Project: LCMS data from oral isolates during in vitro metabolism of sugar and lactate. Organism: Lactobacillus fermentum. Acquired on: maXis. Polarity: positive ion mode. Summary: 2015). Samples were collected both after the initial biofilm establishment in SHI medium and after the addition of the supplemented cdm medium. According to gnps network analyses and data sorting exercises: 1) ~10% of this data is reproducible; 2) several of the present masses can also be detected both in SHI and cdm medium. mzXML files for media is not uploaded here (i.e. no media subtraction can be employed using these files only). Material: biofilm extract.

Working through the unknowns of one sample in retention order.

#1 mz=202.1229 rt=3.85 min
1. mz = 174.0901, height = 100, id = C11H12NO+ (loss of C2H4)
2. mz = 202.1217, height = 67, id = C13H16NO+ precursor
3. mz = 130.0649, height = 21, id = C9H8N+ (loss of C4H8O)
4. mz = 158.9607, height = 18
5. mz = 146.0901, height = 13
6. mz = 138.0495, height = 13
7. mz = 176.9773, height = 13
8. mz = 159.0674, height = 11
9. mz = 115.9581, height = 10
10. mz = 131.0706, height = 9
11. mz = 137.9606, height = 9
12. mz = 147.0010, height = 9
13. mz = 158.0574, height = 9
14. mz = 175.0930, height = 9
15. mz = 181.9860, height = 9
16. mz = 145.0674, height = 9
17. mz = 148.0065, height = 8
18. mz = 141.9561, height = 8
19. mz = 118.9583, height = 8
20. mz = 101.9483, height = 8
21. mz = 141.9347, height = 8
22. mz = 145.0840, height = 8
Assignment: Best ion formula, uncertain: C13H16NO+.

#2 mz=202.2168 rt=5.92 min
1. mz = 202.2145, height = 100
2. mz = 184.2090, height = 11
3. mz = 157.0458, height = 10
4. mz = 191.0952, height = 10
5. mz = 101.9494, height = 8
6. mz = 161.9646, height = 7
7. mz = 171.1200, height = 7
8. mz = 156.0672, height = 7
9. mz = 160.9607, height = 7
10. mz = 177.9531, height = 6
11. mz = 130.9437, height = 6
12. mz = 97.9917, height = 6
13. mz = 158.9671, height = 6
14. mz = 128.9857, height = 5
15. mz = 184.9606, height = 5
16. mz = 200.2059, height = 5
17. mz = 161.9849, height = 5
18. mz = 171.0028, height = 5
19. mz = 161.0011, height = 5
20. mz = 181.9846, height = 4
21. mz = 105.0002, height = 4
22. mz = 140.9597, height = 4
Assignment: Best ion formula, uncertain: C12H28NO+. A better scan would help confirm this.

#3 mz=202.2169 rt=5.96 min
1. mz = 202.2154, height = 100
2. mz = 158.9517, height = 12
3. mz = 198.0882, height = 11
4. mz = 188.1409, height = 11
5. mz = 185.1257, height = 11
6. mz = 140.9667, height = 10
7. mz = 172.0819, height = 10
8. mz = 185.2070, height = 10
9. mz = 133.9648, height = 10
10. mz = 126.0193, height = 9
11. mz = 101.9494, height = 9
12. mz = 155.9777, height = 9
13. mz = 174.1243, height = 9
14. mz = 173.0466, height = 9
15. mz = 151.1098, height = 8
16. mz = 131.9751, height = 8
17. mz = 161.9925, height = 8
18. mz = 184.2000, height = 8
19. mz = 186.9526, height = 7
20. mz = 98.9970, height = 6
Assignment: Best ion formula, uncertain: C12H28NO+. A better scan would help confirm this.

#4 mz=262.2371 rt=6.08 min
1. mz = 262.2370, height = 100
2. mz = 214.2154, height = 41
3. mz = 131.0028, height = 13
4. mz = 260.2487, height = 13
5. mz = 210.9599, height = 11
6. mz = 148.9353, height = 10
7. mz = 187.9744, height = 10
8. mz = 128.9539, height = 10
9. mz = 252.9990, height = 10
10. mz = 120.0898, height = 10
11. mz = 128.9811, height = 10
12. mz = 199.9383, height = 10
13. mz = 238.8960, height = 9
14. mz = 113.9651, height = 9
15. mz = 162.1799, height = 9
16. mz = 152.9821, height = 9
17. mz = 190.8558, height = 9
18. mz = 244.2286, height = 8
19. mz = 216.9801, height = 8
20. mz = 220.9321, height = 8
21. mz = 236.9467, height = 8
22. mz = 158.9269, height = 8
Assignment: Best ion formula, uncertain: C14H32NO3+. A better scan would help confirm this.

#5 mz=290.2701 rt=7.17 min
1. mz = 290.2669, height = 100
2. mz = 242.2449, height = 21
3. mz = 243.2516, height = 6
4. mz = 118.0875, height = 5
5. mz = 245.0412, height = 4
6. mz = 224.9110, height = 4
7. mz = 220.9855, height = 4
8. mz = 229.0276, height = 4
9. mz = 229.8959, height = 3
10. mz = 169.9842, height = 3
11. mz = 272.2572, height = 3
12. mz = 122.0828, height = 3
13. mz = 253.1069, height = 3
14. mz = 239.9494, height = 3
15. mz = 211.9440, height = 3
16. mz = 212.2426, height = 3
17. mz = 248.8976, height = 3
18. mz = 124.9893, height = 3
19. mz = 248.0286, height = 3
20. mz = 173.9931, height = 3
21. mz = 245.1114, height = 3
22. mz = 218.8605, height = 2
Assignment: Best ion formula, uncertain: C16H36NO3+.

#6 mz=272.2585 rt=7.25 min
1. mz = 254.2467, height = 100, id = C16H32NO+ (loss of H2O)
2. mz = 272.2574, height = 72, id = C16H34NO2+ precursor
3. mz = 255.2509, height = 23
4. mz = 100.0780, height = 11
5. mz = 230.9684, height = 7
6. mz = 143.0681, height = 7
7. mz = 165.0030, height = 7
8. mz = 91.0561, height = 7
9. mz = 140.0444, height = 6
10. mz = 228.2573, height = 6
11. mz = 182.9013, height = 6
12. mz = 185.9581, height = 6
13. mz = 158.9596, height = 6
14. mz = 172.9211, height = 6
15. mz = 158.9295, height = 6
16. mz = 262.0789, height = 6
17. mz = 134.9988, height = 5
18. mz = 246.1859, height = 5
19. mz = 118.0810, height = 5
20. mz = 248.9038, height = 5
21. mz = 101.9514, height = 5
22. mz = 256.2543, height = 5
Assignment: Best ion formula, uncertain: C16H34NO2+.

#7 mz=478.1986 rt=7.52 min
1. mz = 478.1941, height = 100, id = C26H28N3O6+ precursor
2. mz = 297.1222, height = 39, id = C17H17N2O3+
3. mz = 450.1991, height = 25, id = C25H28N3O5+ (loss of CO)
4. mz = 387.1597, height = 24, id = C25H23O4+ (loss of CH5N3O2)
5. mz = 460.1783, height = 23
6. mz = 372.1711, height = 20, id = C23H22N3O2+
7. mz = 271.1035, height = 19
8. mz = 461.1776, height = 19
9. mz = 401.1711, height = 18
10. mz = 298.1270, height = 18
11. mz = 451.2020, height = 15
12. mz = 416.1731, height = 14
13. mz = 345.1369, height = 14, id = C25H17N2+
14. mz = 373.1393, height = 14
15. mz = 424.9088, height = 14
16. mz = 435.1644, height = 14
17. mz = 232.0251, height = 13, id = C11H6NO5+
18. mz = 101.9474, height = 13
19. mz = 227.1250, height = 13
20. mz = 141.0684, height = 13, id = C11H9+
21. mz = 148.0741, height = 13, id = C9H10NO+
22. mz = 209.1073, height = 13, id = C14H13N2+
Assignment: Best ion formula, uncertain: C26H28N3O6+. A better scan would help confirm this.

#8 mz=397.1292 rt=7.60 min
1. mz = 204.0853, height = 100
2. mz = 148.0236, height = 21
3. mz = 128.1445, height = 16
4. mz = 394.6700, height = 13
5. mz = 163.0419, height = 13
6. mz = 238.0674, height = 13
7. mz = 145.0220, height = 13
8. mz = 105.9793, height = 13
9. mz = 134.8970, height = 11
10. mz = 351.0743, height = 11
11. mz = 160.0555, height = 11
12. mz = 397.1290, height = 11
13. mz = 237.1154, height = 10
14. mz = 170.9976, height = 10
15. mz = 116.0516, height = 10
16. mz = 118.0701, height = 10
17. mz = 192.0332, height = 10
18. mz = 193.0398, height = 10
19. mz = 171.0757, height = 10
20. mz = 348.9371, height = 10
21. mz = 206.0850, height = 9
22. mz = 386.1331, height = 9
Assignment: Fragments with one fitting formula: 128.1445 C8H18N+. Formula candidates: C14H25N2O9S+, score 0.10.

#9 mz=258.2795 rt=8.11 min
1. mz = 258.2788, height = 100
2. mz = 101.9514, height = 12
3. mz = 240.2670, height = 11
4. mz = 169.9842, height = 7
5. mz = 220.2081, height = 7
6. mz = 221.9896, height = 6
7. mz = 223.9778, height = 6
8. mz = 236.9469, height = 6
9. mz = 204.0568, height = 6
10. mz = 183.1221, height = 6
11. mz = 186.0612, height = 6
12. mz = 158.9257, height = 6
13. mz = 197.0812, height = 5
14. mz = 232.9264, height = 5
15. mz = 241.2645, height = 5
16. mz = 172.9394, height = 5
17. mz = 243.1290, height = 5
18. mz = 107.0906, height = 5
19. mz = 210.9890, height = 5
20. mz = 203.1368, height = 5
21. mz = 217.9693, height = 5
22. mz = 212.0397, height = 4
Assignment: Best ion formula, uncertain: C16H36NO+. A better scan would help confirm this.

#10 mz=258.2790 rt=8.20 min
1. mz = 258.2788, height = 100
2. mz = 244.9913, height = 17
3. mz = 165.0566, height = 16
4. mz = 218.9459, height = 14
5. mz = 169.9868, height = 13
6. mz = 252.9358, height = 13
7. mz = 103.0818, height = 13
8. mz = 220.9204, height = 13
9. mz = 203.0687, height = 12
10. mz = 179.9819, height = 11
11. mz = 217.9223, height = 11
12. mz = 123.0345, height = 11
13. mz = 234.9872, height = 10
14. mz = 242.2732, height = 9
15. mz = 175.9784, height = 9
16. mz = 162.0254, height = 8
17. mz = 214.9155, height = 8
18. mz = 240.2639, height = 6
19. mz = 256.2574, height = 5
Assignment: Best ion formula, uncertain: C16H36NO+. A better scan would help confirm this. Some main peaks are unassigned, so the spectrum may be mixed.

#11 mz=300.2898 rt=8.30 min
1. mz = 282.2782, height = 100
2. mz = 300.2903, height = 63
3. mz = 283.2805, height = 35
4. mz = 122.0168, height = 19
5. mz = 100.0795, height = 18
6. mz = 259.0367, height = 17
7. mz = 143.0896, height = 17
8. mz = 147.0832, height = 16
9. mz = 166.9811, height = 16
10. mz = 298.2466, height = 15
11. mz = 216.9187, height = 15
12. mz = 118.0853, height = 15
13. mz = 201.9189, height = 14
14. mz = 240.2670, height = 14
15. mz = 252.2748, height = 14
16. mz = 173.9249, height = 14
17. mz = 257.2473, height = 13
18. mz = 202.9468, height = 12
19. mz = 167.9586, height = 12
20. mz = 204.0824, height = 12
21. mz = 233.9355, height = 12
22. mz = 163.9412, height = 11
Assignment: Likely formula C18H37NO2 ([M+H]+, ion C18H38NO2+). Some main peaks are unassigned, so the spectrum may be mixed.

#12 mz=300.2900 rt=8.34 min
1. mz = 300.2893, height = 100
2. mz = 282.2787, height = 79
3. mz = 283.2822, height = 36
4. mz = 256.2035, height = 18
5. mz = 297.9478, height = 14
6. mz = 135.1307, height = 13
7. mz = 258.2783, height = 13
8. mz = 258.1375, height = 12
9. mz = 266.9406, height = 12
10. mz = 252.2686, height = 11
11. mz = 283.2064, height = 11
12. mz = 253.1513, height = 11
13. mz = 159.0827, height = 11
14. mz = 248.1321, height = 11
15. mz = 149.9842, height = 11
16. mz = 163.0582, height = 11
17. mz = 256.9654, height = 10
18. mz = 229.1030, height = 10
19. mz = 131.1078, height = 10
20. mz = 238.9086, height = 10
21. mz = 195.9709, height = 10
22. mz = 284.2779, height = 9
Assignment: Ion formula C18H38NO2+; adduct and structure open.

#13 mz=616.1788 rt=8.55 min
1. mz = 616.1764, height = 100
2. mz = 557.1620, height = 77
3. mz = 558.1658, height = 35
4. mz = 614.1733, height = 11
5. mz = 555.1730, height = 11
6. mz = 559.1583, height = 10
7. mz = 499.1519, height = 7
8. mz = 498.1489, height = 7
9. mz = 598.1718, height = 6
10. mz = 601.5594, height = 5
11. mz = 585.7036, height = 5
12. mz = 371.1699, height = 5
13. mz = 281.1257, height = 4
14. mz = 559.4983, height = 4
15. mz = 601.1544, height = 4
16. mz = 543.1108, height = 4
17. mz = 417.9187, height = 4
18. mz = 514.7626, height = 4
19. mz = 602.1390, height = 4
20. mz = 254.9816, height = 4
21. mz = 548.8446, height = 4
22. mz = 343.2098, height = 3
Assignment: Formula candidates: C28H30N3O13+, score 0.23; C25H31FN3O14+, score 0.14.

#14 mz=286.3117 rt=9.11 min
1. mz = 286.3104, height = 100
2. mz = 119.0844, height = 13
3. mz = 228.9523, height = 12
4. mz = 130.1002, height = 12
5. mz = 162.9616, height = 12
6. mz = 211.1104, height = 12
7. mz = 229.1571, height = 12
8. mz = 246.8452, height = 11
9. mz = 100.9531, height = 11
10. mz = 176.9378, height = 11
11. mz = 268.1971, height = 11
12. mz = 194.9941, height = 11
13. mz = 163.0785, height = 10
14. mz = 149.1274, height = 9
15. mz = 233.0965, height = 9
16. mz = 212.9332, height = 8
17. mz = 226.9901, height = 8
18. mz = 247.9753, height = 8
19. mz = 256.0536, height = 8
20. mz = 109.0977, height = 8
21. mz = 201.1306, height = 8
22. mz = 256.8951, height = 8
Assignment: Best ion formula, uncertain: C18H40NO+. A better scan would help confirm this.

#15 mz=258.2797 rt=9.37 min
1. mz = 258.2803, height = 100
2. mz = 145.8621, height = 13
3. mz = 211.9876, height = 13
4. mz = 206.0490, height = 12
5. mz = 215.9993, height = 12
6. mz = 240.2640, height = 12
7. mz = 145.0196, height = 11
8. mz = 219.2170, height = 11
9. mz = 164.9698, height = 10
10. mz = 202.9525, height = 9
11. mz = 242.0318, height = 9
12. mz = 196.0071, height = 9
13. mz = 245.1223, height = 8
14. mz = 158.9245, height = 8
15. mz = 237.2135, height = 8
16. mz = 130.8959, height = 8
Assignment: Best ion formula, uncertain: C16H36NO+. A better scan would help confirm this.

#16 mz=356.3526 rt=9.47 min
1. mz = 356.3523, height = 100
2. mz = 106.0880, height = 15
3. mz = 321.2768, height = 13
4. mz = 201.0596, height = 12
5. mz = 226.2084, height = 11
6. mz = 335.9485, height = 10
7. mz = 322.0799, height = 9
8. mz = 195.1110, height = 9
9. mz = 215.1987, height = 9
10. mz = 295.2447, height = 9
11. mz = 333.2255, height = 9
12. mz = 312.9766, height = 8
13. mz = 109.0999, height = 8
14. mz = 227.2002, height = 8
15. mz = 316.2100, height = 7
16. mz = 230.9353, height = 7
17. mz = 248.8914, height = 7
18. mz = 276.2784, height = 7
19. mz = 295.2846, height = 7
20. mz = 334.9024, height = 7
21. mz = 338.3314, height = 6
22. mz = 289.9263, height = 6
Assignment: Best ion formula, uncertain: C22H46NO2+.

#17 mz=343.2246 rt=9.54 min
1. mz = 163.0744, height = 100
2. mz = 105.0332, height = 70, id = C7H5O+
3. mz = 341.2161, height = 26
4. mz = 164.0843, height = 16
5. mz = 343.2252, height = 15, id = C20H32NaO3+ precursor
6. mz = 237.9744, height = 12
7. mz = 309.9560, height = 11
8. mz = 259.8222, height = 11
9. mz = 248.0381, height = 9
10. mz = 165.0798, height = 9
11. mz = 236.0533, height = 9
12. mz = 106.0326, height = 9
13. mz = 181.9471, height = 8
14. mz = 225.9031, height = 7
15. mz = 341.2549, height = 7
16. mz = 341.1262, height = 7
17. mz = 235.9524, height = 7
18. mz = 320.0009, height = 7
19. mz = 303.2339, height = 6, id = C20H31O2+ (loss of HNaO)
20. mz = 163.1716, height = 6
21. mz = 302.0810, height = 5
22. mz = 205.9690, height = 4
Assignment: Tentatively Grindelic acid, CC1=CCC2C(C)(C)CCCC2(C)C12CCC(C)(CC(=O)O)O2 (C20H32O3, [M+Na]+).
Structure candidates for C20H32O3 [M+Na]+, most likely first: Grindelic acid, CC1=CCC2C(C)(C)CCCC2(C)C12CCC(C)(CC(=O)O)O2 56%; not listed 44%

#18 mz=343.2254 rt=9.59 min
1. mz = 163.0746, height = 100, id = C10H11O2+
2. mz = 105.0340, height = 49, id = C7H5O+
3. mz = 164.0779, height = 13
4. mz = 343.2223, height = 13, id = C20H32NaO3+ precursor
5. mz = 165.0811, height = 6
6. mz = 106.0387, height = 6
7. mz = 142.8468, height = 5
8. mz = 325.2089, height = 5
9. mz = 222.9989, height = 4
10. mz = 341.2437, height = 4
11. mz = 325.1479, height = 4
12. mz = 260.9364, height = 4
13. mz = 265.1422, height = 3
14. mz = 280.9488, height = 3
15. mz = 341.1738, height = 3
16. mz = 156.1045, height = 3
17. mz = 164.9646, height = 3
18. mz = 175.9359, height = 3
19. mz = 223.1178, height = 3
20. mz = 225.0065, height = 3
21. mz = 300.1606, height = 3
22. mz = 341.2142, height = 3
Assignment: Tentatively Grindelic acid, CC1=CCC2C(C)(C)CCCC2(C)C12CCC(C)(CC(=O)O)O2 (C20H32O3, [M+Na]+). A better scan would help confirm this.
Structure candidates for C20H32O3 [M+Na]+, most likely first: Grindelic acid, CC1=CCC2C(C)(C)CCCC2(C)C12CCC(C)(CC(=O)O)O2 56%; not listed 44%

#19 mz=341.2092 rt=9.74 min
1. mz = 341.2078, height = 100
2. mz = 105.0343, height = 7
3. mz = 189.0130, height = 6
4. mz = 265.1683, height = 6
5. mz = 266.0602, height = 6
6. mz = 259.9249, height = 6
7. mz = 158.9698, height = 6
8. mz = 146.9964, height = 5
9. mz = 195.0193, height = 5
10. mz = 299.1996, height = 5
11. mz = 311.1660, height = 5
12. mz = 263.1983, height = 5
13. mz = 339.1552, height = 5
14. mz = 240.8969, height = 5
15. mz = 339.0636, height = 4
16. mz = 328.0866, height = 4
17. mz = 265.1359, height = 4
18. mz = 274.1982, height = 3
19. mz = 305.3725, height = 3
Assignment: Best ion formula, uncertain: C22H29O3+. A better scan would help confirm this.

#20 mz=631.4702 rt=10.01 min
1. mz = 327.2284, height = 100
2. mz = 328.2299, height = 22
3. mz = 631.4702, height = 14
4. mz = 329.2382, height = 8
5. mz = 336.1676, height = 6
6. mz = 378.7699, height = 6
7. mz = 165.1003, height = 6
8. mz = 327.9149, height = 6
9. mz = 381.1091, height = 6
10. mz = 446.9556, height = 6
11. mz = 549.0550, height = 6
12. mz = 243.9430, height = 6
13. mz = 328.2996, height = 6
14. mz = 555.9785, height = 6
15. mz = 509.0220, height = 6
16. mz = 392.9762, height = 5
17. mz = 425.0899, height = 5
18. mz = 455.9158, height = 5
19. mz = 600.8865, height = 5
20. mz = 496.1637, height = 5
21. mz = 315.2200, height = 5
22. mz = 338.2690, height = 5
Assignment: Best ion formula, uncertain: C40H64NaO4+. A better scan would help confirm this.

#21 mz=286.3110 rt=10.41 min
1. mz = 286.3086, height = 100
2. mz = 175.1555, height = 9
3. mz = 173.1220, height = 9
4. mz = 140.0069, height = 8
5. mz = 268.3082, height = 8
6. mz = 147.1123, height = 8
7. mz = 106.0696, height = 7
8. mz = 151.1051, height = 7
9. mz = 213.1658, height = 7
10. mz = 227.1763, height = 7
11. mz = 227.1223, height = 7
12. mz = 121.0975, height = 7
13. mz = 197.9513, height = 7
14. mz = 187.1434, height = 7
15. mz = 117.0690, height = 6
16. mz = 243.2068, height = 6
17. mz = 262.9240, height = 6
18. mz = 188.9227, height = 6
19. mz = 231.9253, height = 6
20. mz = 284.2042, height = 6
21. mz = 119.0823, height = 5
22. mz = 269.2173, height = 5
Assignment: Best ion formula, uncertain: C18H40NO+. A better scan would help confirm this.

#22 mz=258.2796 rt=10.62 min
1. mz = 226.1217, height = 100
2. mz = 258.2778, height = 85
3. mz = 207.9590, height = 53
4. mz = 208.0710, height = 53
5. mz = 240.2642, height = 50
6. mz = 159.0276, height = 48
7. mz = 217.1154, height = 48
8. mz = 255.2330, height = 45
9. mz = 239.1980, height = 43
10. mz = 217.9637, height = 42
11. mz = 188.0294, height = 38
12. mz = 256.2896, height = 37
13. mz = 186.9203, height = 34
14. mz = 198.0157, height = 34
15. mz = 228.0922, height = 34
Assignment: Best ion formula, uncertain: C16H36NO+. Possibly formed in the source. Some main peaks are unassigned, so the spectrum may be mixed.
